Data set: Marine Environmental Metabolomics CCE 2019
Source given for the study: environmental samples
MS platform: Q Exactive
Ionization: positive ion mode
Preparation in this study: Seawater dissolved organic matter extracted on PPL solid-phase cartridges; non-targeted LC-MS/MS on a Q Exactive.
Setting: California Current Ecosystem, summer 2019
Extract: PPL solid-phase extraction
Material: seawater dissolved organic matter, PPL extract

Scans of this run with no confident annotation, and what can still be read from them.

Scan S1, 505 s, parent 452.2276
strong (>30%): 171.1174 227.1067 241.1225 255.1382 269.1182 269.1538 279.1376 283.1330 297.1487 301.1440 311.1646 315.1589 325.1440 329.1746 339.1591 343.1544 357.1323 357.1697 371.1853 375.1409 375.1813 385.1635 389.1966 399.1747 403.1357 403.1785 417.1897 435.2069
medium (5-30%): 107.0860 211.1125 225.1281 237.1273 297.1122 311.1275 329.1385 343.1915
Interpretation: Ion C23H34NO8+, likely [M+NH4]+ of C23H30O8; structure open. Class: Prenol lipids.
Peak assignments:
  107.0860: C8H11+
  171.1174: C13H15+
  211.1125: C15H15O+
  225.1281: C16H17O+
  227.1067: C15H15O2+
  237.1273: C17H17O+
  241.1225: C16H17O2+
  255.1382: C17H19O2+
  269.1538: C18H21O2+
  301.1440: C18H21O4+
  311.1646: C20H23O3+
  325.1440: C20H21O4+
  339.1591: C21H23O4+
  343.1544: C20H23O5+
  343.1915: C21H27O4+
  357.1697: C21H25O5+
  371.1853: C22H27O5+
  375.1813: C21H27O6+
  389.1966: C22H29O6+

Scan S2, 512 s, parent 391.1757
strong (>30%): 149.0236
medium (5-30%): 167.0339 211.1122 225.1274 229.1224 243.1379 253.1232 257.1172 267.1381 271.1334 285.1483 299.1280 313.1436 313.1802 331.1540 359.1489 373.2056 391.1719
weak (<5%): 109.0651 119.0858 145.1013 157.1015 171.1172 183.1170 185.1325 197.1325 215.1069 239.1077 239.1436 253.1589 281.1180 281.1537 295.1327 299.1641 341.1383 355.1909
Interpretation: Ion C21H27O7+, likely [M+H]+ of C21H26O7; structure open.
Peak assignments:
  119.0858: C9H11+
  149.0236: C8H5O3+
  157.1015: C12H13+
  167.0339: C8H7O4+
  171.1172: C13H15+
  183.1170: C14H15+
  185.1325: C14H17+
  197.1325: C15H17+
  211.1122: C15H15O+
  215.1069: C14H15O2+
  225.1274: C16H17O+
  229.1224: C15H17O2+
  239.1077: C16H15O2+
  239.1436: C17H19O+
  243.1379: C16H19O2+
  253.1232: C17H17O2+
  253.1589: C18H21O+
  257.1172: C16H17O3+
  267.1381: C18H19O2+
  271.1334: C17H19O3+
  281.1180: C18H17O3+
  281.1537: C19H21O2+
  299.1280: C18H19O4+
  313.1436: C19H21O4+
  313.1802: C20H25O3+
  331.1540: C19H23O5+
  341.1383: C20H21O5+
  359.1489: C20H23O6+
  391.1719: precursor

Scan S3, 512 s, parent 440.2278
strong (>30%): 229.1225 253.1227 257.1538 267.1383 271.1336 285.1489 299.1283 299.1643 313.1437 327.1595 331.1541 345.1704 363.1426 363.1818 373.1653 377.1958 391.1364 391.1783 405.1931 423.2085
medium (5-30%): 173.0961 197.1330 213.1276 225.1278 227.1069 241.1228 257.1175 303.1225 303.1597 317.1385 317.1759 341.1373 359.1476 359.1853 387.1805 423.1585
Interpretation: Ion C22H34NO8+, likely [M+NH4]+ of C22H30O8; structure open.
Peak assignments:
  173.0961: C12H13O+
  197.1330: C15H17+
  213.1276: C15H17O+
  225.1278: C16H17O+
  227.1069: C15H15O2+
  229.1225: C15H17O2+
  241.1228: C16H17O2+
  257.1538: C17H21O2+
  299.1643: C19H23O3+
  303.1597: C18H23O4+
  313.1437: C19H21O4+
  317.1759: C19H25O4+
  327.1595: C20H23O4+
  331.1541: C19H23O5+
  345.1704: C20H25O5+
  359.1853: C21H27O5+
  363.1818: C20H27O6+
  373.1653: C21H25O6+
  387.1805: C22H27O6+
  405.1931: C22H29O7+

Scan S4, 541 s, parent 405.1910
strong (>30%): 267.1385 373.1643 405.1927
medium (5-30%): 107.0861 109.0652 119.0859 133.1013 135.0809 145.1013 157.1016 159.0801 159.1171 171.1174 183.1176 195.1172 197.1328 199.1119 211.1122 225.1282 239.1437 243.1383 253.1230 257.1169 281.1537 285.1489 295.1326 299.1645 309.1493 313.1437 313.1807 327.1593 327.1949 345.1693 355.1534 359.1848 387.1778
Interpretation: The ion is C22H29O7+.
Peak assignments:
  107.0861: C8H11+
  109.0652: C7H9O+
  119.0859: C9H11+
  133.1013: C10H13+
  135.0809: C9H11O+
  145.1013: C11H13+
  157.1016: C12H13+
  159.0801: C11H11O+
  159.1171: C12H15+
  171.1174: C13H15+
  183.1176: C14H15+
  195.1172: C15H15+
  197.1328: C15H17+
  199.1119: C14H15O+
  211.1122: C15H15O+
  225.1282: C16H17O+
  239.1437: C17H19O+
  243.1383: C16H19O2+
  253.1230: C17H17O2+
  267.1385: C18H19O2+
  281.1537: C19H21O2+
  285.1489: C18H21O3+
  299.1645: C19H23O3+
  309.1493: C20H21O3+
  313.1437: C19H21O4+
  313.1807: C20H25O3+
  327.1593: C20H23O4+
  405.1927: precursor

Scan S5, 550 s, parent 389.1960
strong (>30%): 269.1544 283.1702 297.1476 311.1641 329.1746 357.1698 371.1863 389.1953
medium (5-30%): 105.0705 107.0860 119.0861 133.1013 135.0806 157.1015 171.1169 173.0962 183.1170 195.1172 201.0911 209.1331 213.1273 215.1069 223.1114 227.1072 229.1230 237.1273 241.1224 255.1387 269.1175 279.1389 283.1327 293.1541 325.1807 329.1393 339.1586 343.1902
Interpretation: Ion C22H29O6+, likely [M+H]+ of C22H28O6; structure open.
Peak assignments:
  105.0705: C8H9+
  107.0860: C8H11+
  119.0861: C9H11+
  133.1013: C10H13+
  135.0806: C9H11O+
  157.1015: C12H13+
  171.1169: C13H15+
  173.0962: C12H13O+
  183.1170: C14H15+
  195.1172: C15H15+
  201.0911: C13H13O2+
  209.1331: C16H17+
  213.1273: C15H17O+
  215.1069: C14H15O2+
  227.1072: C15H15O2+
  229.1230: C15H17O2+
  237.1273: C17H17O+
  241.1224: C16H17O2+
  255.1387: C17H19O2+
  269.1175: C17H17O3+
  269.1544: C18H21O2+
  279.1389: C19H19O2+
  283.1702: C19H23O2+
  293.1541: C20H21O2+
  325.1807: C21H25O3+
  329.1393: C19H21O5+
  357.1698: C21H25O5+
  371.1863: C22H27O5+
  389.1953: precursor

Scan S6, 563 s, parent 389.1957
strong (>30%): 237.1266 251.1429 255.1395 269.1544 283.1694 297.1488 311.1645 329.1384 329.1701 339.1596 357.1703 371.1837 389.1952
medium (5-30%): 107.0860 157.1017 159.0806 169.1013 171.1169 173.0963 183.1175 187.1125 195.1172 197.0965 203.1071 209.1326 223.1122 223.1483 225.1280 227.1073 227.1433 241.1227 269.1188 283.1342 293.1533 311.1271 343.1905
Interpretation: Ion C22H29O6+, likely [M+H]+ of C22H28O6; structure open.
Peak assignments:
  107.0860: C8H11+
  157.1017: C12H13+
  159.0806: C11H11O+
  169.1013: C13H13+
  171.1169: C13H15+
  173.0963: C12H13O+
  183.1175: C14H15+
  187.1125: C13H15O+
  195.1172: C15H15+
  197.0965: C14H13O+
  203.1071: C13H15O2+
  209.1326: C16H17+
  223.1122: C16H15O+
  223.1483: C17H19+
  225.1280: C16H17O+
  227.1073: C15H15O2+
  227.1433: C16H19O+
  241.1227: C16H17O2+
  251.1429: C18H19O+
  255.1395: C17H19O2+
  269.1188: C17H17O3+
  269.1544: C18H21O2+
  283.1342: C18H19O3+
  283.1694: C19H23O2+
  297.1488: C19H21O3+
  311.1645: C20H23O3+
  329.1384: C19H21O5+
  339.1596: C21H23O4+
  343.1905: C21H27O4+
  357.1703: C21H25O5+
  389.1952: precursor

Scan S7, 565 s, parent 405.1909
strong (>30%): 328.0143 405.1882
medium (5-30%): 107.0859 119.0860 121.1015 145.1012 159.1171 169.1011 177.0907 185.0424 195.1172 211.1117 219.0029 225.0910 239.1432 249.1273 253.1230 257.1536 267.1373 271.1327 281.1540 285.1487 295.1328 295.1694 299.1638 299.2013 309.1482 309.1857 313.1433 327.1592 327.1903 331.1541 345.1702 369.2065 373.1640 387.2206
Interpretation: The ion is C22H29O7+.
Structure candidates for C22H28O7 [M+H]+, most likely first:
  CC(=O)OCC12C(O)CC(C)C3(CC(c4ccoc4)OC3=O)C1CCCC21CO1 0.13
  C=C1CC23CC1(OC(C)=O)CCC2C12CCC(O)C(C)(C(=O)O1)C2C3C(=O)OC 0.03
  not listed 0.84
Peak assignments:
  107.0859: C8H11+
  119.0860: C9H11+
  121.1015: C9H13+
  145.1012: C11H13+
  159.1171: C12H15+
  169.1011: C13H13+
  177.0907: C11H13O2+
  195.1172: C15H15+
  211.1117: C15H15O+
  225.0910: C15H13O2+
  239.1432: C17H19O+
  253.1230: C17H17O2+
  257.1536: C17H21O2+
  281.1540: C19H21O2+
  285.1487: C18H21O3+
  295.1694: C20H23O2+
  299.2013: C20H27O2+
  309.1857: C21H25O2+
  327.1592: C20H23O4+
  331.1541: C19H23O5+
  345.1702: C20H25O5+
  405.1882: precursor

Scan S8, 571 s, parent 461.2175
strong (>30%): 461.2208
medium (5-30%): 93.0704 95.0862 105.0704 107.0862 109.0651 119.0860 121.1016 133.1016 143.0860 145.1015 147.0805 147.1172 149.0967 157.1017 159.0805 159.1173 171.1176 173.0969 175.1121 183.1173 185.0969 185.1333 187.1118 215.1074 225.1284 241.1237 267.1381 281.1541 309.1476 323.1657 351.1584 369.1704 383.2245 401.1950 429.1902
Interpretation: Best ion formula, uncertain: C25H33O8+.
Peak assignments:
  93.0704: C7H9+
  95.0862: C7H11+
  105.0704: C8H9+
  107.0862: C8H11+
  109.0651: C7H9O+
  119.0860: C9H11+
  121.1016: C9H13+
  133.1016: C10H13+
  143.0860: C11H11+
  145.1015: C11H13+
  147.0805: C10H11O+
  147.1172: C11H15+
  149.0967: C10H13O+
  157.1017: C12H13+
  159.0805: C11H11O+
  159.1173: C12H15+
  171.1176: C13H15+
  173.0969: C12H13O+
  175.1121: C12H15O+
  183.1173: C14H15+
  185.0969: C13H13O+
  185.1333: C14H17+
  187.1118: C13H15O+
  215.1074: C14H15O2+
  225.1284: C16H17O+
  241.1237: C16H17O2+
  267.1381: C18H19O2+
  281.1541: C19H21O2+
  323.1657: C21H23O3+
  369.1704: C22H25O5+
  461.2208: precursor

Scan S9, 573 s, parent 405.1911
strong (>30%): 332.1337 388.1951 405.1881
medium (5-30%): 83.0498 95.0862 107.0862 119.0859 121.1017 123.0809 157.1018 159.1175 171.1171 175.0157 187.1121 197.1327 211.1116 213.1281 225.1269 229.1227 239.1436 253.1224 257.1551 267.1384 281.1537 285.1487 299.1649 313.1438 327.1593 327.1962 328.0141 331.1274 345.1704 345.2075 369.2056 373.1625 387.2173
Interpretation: Losses from the precursor: C2H4O2 to 345.1704. By mass alone: 171.1171 C13H15+, 159.1175 C12H15+, 157.1018 C12H13+, 123.0809 C8H11O+, 121.1017 C9H13+, 119.0859 C9H11+, 107.0862 C8H11+, 95.0862 C7H11+, 83.0498 C5H7O+.

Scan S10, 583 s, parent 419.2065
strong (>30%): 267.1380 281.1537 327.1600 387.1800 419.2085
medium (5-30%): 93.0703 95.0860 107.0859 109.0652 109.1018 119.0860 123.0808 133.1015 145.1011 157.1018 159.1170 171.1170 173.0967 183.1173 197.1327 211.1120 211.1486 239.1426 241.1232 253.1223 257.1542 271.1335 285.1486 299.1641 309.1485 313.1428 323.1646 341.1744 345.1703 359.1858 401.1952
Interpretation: The ion is C23H31O7+.
Peak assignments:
  93.0703: C7H9+
  95.0860: C7H11+
  107.0859: C8H11+
  109.0652: C7H9O+
  109.1018: C8H13+
  119.0860: C9H11+
  123.0808: C8H11O+
  133.1015: C10H13+
  145.1011: C11H13+
  157.1018: C12H13+
  159.1170: C12H15+
  171.1170: C13H15+
  173.0967: C12H13O+
  183.1173: C14H15+
  197.1327: C15H17+
  211.1120: C15H15O+
  211.1486: C16H19+
  241.1232: C16H17O2+
  253.1223: C17H17O2+
  257.1542: C17H21O2+
  267.1380: C18H19O2+
  271.1335: C17H19O3+
  281.1537: C19H21O2+
  285.1486: C18H21O3+
  309.1485: C20H21O3+
  323.1646: C21H23O3+
  327.1600: C20H23O4+
  345.1703: C20H25O5+
  359.1858: C21H27O5+
  419.2085: precursor

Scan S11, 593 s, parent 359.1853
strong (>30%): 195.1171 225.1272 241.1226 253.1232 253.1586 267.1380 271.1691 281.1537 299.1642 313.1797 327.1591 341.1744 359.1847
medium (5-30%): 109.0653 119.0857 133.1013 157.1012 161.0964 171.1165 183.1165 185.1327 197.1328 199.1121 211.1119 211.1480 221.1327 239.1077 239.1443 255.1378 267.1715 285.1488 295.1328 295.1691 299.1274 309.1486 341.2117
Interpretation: The ion is C21H27O5+.
Peak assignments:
  109.0653: C7H9O+
  119.0857: C9H11+
  133.1013: C10H13+
  157.1012: C12H13+
  161.0964: C11H13O+
  171.1165: C13H15+
  183.1165: C14H15+
  185.1327: C14H17+
  195.1171: C15H15+
  197.1328: C15H17+
  199.1121: C14H15O+
  211.1119: C15H15O+
  211.1480: C16H19+
  221.1327: C17H17+
  225.1272: C16H17O+
  239.1077: C16H15O2+
  239.1443: C17H19O+
  241.1226: C16H17O2+
  253.1232: C17H17O2+
  253.1586: C18H21O+
  255.1378: C17H19O2+
  267.1380: C18H19O2+
  281.1537: C19H21O2+
  285.1488: C18H21O3+
  299.1642: C19H23O3+
  309.1486: C20H21O3+
  327.1591: C20H23O4+
  359.1847: precursor

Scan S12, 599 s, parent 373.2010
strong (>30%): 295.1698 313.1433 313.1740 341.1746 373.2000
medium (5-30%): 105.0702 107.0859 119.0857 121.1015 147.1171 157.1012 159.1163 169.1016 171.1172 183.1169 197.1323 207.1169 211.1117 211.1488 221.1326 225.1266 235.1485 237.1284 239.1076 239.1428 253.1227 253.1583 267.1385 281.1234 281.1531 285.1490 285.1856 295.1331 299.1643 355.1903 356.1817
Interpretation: The ion is C22H29O5+.
Peak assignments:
  105.0702: C8H9+
  107.0859: C8H11+
  119.0857: C9H11+
  121.1015: C9H13+
  147.1171: C11H15+
  157.1012: C12H13+
  169.1016: C13H13+
  171.1172: C13H15+
  183.1169: C14H15+
  197.1323: C15H17+
  207.1169: C16H15+
  211.1117: C15H15O+
  211.1488: C16H19+
  221.1326: C17H17+
  235.1485: C18H19+
  237.1284: C17H17O+
  239.1076: C16H15O2+
  239.1428: C17H19O+
  253.1227: C17H17O2+
  267.1385: C18H19O2+
  285.1490: C18H21O3+
  285.1856: C19H25O2+
  295.1331: C19H19O3+
  295.1698: C20H23O2+
  299.1643: C19H23O3+
  355.1903: C22H27O4+
  373.2000: precursor

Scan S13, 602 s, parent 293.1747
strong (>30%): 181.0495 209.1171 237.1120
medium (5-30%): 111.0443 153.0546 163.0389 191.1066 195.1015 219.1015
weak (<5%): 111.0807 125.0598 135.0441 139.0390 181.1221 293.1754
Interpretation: Ion C17H25O4+, likely [M+H]+ of C17H24O4; structure open.
Peak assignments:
  111.0443: C6H7O2+
  153.0546: C8H9O3+
  163.0389: C9H7O3+
  181.0495: C9H9O4+
  191.1066: C12H15O2+
  195.1015: C11H15O3+
  209.1171: C12H17O3+
  219.1015: C13H15O3+
  237.1120: C13H17O4+
  293.1754: precursor

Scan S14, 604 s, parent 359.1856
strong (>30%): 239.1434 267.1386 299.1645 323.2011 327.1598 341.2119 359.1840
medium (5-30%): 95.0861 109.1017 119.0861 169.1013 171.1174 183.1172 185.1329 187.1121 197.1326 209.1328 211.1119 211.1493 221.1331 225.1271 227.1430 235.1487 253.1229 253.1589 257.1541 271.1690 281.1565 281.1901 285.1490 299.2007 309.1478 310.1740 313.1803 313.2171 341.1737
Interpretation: Losses from the precursor: CH4O to 327.1598, CH2O2 to 313.1803, C2H4O2 to 299.1645, C6H10O5 to 197.1326. By mass alone: 171.1174 C13H15+, 169.1013 C13H13+, 119.0861 C9H11+, 109.1017 C8H13+, 95.0861 C7H11+.

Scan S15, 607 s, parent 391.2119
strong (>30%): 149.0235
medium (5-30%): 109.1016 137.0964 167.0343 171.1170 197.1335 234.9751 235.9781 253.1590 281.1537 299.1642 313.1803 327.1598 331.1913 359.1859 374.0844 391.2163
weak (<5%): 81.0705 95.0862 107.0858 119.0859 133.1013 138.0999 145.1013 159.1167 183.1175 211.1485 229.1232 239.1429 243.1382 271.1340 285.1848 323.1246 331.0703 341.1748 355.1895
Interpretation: Ion C22H31O6+, likely [M+H]+ of C22H30O6; structure open.
Peak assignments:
  81.0705: C6H9+
  95.0862: C7H11+
  107.0858: C8H11+
  109.1016: C8H13+
  119.0859: C9H11+
  133.1013: C10H13+
  137.0964: C9H13O+
  145.1013: C11H13+
  149.0235: C8H5O3+
  159.1167: C12H15+
  167.0343: C8H7O4+
  171.1170: C13H15+
  183.1175: C14H15+
  197.1335: C15H17+
  211.1485: C16H19+
  229.1232: C15H17O2+
  239.1429: C17H19O+
  243.1382: C16H19O2+
  253.1590: C18H21O+
  271.1340: C17H19O3+
  281.1537: C19H21O2+
  299.1642: C19H23O3+
  313.1803: C20H25O3+
  327.1598: C20H23O4+
  331.1913: C20H27O4+
  341.1748: C21H25O4+
  359.1859: C21H27O5+
  391.2163: precursor

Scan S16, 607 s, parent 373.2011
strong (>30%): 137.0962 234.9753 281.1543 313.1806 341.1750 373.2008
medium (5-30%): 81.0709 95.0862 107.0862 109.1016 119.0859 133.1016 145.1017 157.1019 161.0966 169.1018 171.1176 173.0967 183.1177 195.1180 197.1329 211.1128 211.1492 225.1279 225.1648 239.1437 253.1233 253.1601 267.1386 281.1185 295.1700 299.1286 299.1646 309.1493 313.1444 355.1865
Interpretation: The ion is C22H29O5+.
Peak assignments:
  81.0709: C6H9+
  95.0862: C7H11+
  107.0862: C8H11+
  109.1016: C8H13+
  119.0859: C9H11+
  133.1016: C10H13+
  137.0962: C9H13O+
  145.1017: C11H13+
  157.1019: C12H13+
  161.0966: C11H13O+
  169.1018: C13H13+
  171.1176: C13H15+
  173.0967: C12H13O+
  183.1177: C14H15+
  195.1180: C15H15+
  197.1329: C15H17+
  211.1128: C15H15O+
  211.1492: C16H19+
  225.1279: C16H17O+
  225.1648: C17H21+
  239.1437: C17H19O+
  253.1233: C17H17O2+
  253.1601: C18H21O+
  267.1386: C18H19O2+
  281.1543: C19H21O2+
  295.1700: C20H23O2+
  299.1286: C18H19O4+
  299.1646: C19H23O3+
  309.1493: C20H21O3+
  313.1444: C19H21O4+
  313.1806: C20H25O3+
  341.1750: C21H25O4+
  373.2008: precursor
